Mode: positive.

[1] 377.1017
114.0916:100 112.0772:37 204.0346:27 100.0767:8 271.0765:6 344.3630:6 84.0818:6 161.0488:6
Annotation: Low-mass fragments fit 84.0818 C5H10N+. Ranked ion formulas (unconfirmed): C14H21N2O8S+, score 0.11. Retention time: 25 s.

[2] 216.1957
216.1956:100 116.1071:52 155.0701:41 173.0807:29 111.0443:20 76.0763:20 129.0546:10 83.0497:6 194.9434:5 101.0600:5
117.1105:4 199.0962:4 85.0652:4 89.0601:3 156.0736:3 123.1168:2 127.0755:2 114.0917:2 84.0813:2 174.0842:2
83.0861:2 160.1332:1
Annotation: Low-mass fragments fit 89.0601 C4H9O2+, 76.0763 C3H10NO+. Retention time: 33 s.

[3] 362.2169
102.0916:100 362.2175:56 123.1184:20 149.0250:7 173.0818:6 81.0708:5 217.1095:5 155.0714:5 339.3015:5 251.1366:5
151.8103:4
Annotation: Ranked ion formulas (unconfirmed): C17H32NO7+, score 0.54. Under C17H32NO7+: fragment formulas: 217.1095 C10H17O5+, 173.0818 C8H13O4+, 149.0250 C8H5O3+, 123.1184 C9H15+, 81.0708 C6H9+. Retention time: 49 s.

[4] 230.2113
230.2112:100(C13H28NO2+ (precursor)) 130.1227:48(C7H16NO+) 90.0918:26(C4H12NO+) 192.9109:15 84.9610:14 210.9240:13 155.9760:4 131.1274:2 164.9847:2 123.1182:2(C9H15+)
85.0659:2(C5H9O+) 87.0453:2 120.9822:2 111.0450:2 114.0926:2 174.9020:2 164.9171:1 174.1284:1 102.9709:1 85.8975:1
86.0455:1 129.0555:1
Annotation: Ion C13H28NO2+, likely [M+H]+ of C13H27NO2; structure open. Retention time: 57 s.
Structure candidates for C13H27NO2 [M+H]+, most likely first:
1-(4-hydroxybutyl)-2,2,6,6-tetramethylpiperidin-4-ol, CC1(C)CC(O)CC(C)(C)N1CCCCO (0.12)
1-(2-hydroxybutyl)-2,2,6,6-tetramethylpiperidin-4-ol, CCC(O)CN1C(C)(C)CC(O)CC1(C)C (0.09)
not listed (0.79)

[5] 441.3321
102.0916:100(C5H12NO+) 441.3319:66(C24H45N2O5+ (precursor)) 140.1450:10(C9H18N+) 103.0961:7 123.1179:6(C9H15+) 128.1081:3 258.1731:3 84.0820:3 184.1716:2 231.8808:2
81.0714:2
Annotation: Ion C24H45N2O5+, likely [M+H]+ of C24H44N2O5; structure open. Likely class: Piperidines. Retention time: 101 s.
Structure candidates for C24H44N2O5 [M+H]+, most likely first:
CC1(C)CC(OC(=O)CCC(=O)OC2CC(C)(C)N(CCO)C(C)(C)C2)CC(C)(C)N1 (in silico) (0.16)
not listed (0.84)

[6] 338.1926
338.1935:100(C16H29NNaO5+ (precursor)) 102.0918:47(C5H12NO+) 155.0312:44(C5H8NaO4+) 128.1084:27(C7H14NO+) 217.1092:14(C10H17O5+) 206.1541:14 315.8886:10 184.1719:10(C11H22NO+) 101.0607:8(C5H9O2+) 87.0452:6(C4H7O2+)
84.0820:5(C5H10N+)
Annotation: Tentative composition C16H29NNaO5+. Retention time: 110 s.
Structure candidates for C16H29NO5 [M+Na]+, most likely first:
COC(=O)CCC(=O)OC1CC(C)(C)N(CCO)C(C)(C)C1 (in silico) (0.12)
not listed (0.88)

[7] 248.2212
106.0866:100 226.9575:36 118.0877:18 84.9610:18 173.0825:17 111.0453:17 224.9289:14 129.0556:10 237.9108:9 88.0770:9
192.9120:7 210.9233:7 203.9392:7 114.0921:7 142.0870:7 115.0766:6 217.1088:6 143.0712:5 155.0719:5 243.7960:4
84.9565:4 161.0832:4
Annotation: Low-mass fragments fit 118.0877 C5H12NO2+, 106.0866 C4H12NO2+, 88.0770 C4H10NO+. Retention time: 121 s.

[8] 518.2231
260.1128:100 518.2274:30(C21H37NNaO12+ (precursor)) 203.0581:25 123.1184:23(C9H15+) 261.1190:8 84.0817:6(C5H10N+) 102.0921:6(C5H12NO+) 81.0712:5(C6H9+) 88.0769:5(C4H10NO+) 123.1104:5
203.0415:5(C4H11O9+) 157.8237:4
Annotation: Tentative composition C21H37NNaO12+. This ion alone may not settle the call. Retention time: 135 s.

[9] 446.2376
102.0917:100(C5H12NO+) 446.2381:40(C21H36NO9+ (precursor)) 123.1169:19(C9H15+) 155.0703:13 84.0821:9(C5H10N+) 145.0513:8(C6H9O4+) 81.0710:4(C6H9+) 103.0401:4 89.0609:4 103.0959:3
231.0889:3 202.1098:3 124.1219:3 111.0457:2 128.8620:2
Annotation: Tentative composition C21H36NO9+. Retention time: 136 s.
Structure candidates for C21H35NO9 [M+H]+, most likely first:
CC1(C)CC(OC(=O)CCC(=O)OCCOC(=O)CCC(=O)O)CC(C)(C)N1CCO (in silico) (0.21)
not listed (0.79)

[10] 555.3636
555.3634:100(C29H51N2O8+ (precursor)) 84.0814:49(C5H10N+) 298.2011:47(C16H28NO4+) 216.1231:41(C10H18NO4+) 140.1453:29(C9H18N+) 423.3294:27(C22H47O7+) 123.1182:26(C9H15+) 166.1607:23(C11H20N+) 341.2462:9(C18H33N2O4+) 159.0673:8(C7H11O4+)
140.1349:8 424.3318:7 526.8818:7 453.9808:6 299.2092:6 117.0805:5
Annotation: Ion C29H51N2O8+, likely [M+H]+ of C29H50N2O8; structure open. Retention time: 141 s.

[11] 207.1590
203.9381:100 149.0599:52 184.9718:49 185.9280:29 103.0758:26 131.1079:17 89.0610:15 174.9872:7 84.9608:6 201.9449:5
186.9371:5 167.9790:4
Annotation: Tentative composition C10H23O4+. Much of the strong signal is not assigned to this ion. Retention time: 152 s.

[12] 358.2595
102.0916:100(C5H12NO+) 358.2579:43(C19H36NO5+ (precursor)) 123.1171:16(C9H15+) 101.0249:6(C4H5O3+) 149.0613:6(C9H9O2+) 128.1081:6(C7H14NO+) 103.0960:5 89.0606:4 84.0819:3 103.0766:3
81.0708:3
Annotation: Tentative composition C19H36NO5+. Retention time: 197 s.
Structure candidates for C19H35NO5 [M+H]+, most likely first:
CCCCOC(=O)CCC(=O)OC1CC(C)(C)N(CCO)C(C)(C)C1 (in silico) (0.12)
not listed (0.88)

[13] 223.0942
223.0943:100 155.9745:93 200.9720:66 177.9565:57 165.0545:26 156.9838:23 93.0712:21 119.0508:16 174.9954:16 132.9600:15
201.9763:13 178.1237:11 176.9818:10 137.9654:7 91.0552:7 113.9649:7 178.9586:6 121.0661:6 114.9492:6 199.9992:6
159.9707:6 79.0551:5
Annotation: Tentative composition C10H16NaO4+. This ion alone may not settle the call. Much of the strong signal is not assigned to this ion. Retention time: 198 s.

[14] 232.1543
215.1278:100(C11H19O4+) 171.0650:84 129.0546:57(C6H9O3+) 147.0652:52(C6H11O4+) 111.0456:41(C6H7O2+) 101.0600:33(C5H9O2+) 84.9602:27 188.0941:26(C8H14NO4+) 216.1346:19 128.0722:18(C6H10NO2+)
87.0453:16(C4H7O2+) 85.0296:15(C4H5O2+) 176.9401:14 228.9629:13 210.9527:8 173.0819:8(C8H13O4+) 99.0452:8(C5H7O2+) 208.9582:7 155.0716:7 145.0507:7(C6H9O4+)
83.0501:6(C5H7O+) 88.0228:6
Annotation: Tentative composition C11H22NO4+. Retention time: 238 s.

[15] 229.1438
83.0860:100(C6H11+) 101.0600:88(C5H9O2+) 129.0546:72(C6H9O3+) 111.0442:64(C6H7O2+) 147.0649:56(C6H11O4+) 175.0155:34 116.1449:26 83.0496:15(C5H7O+) 84.9601:14 210.9243:13
192.9137:12 81.0711:10(C6H9+) 211.1355:10(C12H19O3+) 95.0868:10(C7H11+) 84.0902:9 101.0975:7(C6H13O+) 109.1027:7(C8H13+) 102.0641:6 141.0918:5(C8H13O2+) 130.0589:3
112.0483:3 97.1024:3
Annotation: Ion C12H21O4+, likely [M+H]+ of C12H20O4; structure open. Retention time: 261 s.
Structure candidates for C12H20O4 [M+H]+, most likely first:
1,8-dioxacyclotetradecane-2,7-dione, O=C1CCCCC(=O)OCCCCCCO1 (0.10)
2-pentyl-1,3-dioxonane-4,9-dione, CCCCCC1OC(=O)CCCCC(=O)O1 (0.07)
not listed (0.83)

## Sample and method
Source: Homo sapiens
Mass spectrometer: Q Exactive
Study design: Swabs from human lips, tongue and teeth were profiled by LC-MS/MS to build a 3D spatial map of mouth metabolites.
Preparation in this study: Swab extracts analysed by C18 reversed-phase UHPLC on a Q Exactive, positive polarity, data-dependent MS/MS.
Method: C18 RP-UHPLC, Q Exactive, positive mode
Material: mouth swab
Dataset: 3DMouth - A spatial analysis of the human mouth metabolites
